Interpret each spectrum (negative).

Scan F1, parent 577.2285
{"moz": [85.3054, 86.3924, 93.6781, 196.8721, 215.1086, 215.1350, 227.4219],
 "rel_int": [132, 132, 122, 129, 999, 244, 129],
 "ann": ["", "", "", "", "C14H15O2-", "", ""]}
-> Tentative composition C29H37O12-. Confidence 0.52.

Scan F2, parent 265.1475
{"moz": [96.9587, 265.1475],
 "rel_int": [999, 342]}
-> The ion is C12H25O4S-. This scan alone may not settle the call.

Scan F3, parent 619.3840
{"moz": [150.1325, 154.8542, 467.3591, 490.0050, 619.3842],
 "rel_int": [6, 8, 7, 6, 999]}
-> The ion is C35H55O9-. This scan alone may not settle the call.

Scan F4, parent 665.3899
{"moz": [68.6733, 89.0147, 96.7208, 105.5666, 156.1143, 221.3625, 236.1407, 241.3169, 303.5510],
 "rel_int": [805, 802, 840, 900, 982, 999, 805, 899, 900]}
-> The ion is C36H57O11-. This scan alone may not settle the call. Some main peaks are unassigned, so the spectrum may be mixed.

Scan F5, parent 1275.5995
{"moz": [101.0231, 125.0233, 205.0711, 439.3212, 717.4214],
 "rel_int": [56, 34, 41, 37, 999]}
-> The ion is C61H95O28-. Some main peaks are unassigned, so the spectrum may be mixed.

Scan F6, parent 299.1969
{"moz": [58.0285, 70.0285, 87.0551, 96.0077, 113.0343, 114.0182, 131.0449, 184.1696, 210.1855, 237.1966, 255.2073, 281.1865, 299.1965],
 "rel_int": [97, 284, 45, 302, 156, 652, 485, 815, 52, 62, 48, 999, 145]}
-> The ion is C15H27N2O4-.

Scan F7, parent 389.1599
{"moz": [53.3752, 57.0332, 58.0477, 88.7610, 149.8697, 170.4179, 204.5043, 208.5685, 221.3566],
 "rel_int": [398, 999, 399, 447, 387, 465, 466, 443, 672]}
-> Tentative composition C21H25O7-. Some main peaks are unassigned, so the spectrum may be mixed.

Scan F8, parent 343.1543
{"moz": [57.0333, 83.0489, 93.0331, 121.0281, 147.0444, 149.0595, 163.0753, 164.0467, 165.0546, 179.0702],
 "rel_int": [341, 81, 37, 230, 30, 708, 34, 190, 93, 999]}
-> C20H23O5-; most likely C20H24O5 as [M-H]-. No structure assigned.

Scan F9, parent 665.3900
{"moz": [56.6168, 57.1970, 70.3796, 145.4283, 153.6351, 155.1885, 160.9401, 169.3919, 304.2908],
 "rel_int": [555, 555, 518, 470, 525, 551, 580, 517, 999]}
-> The ion is C36H57O11-. This scan alone may not settle the call. Some main peaks are unassigned, so the spectrum may be mixed.

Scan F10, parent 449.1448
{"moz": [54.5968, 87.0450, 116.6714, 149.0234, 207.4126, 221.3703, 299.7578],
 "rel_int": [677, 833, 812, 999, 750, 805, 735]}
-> The ion is C22H25O10-. This scan alone may not settle the call. Some main peaks are unassigned, so the spectrum may be mixed.

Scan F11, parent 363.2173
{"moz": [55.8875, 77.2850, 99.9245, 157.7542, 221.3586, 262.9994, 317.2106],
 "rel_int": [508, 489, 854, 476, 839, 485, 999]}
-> The ion is C21H31O5-. Some main peaks are unassigned, so the spectrum may be mixed.

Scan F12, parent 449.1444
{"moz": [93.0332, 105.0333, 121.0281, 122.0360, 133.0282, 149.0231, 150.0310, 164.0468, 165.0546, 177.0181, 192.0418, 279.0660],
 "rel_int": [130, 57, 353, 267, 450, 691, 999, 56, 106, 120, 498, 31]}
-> The ion is C22H25O10-.
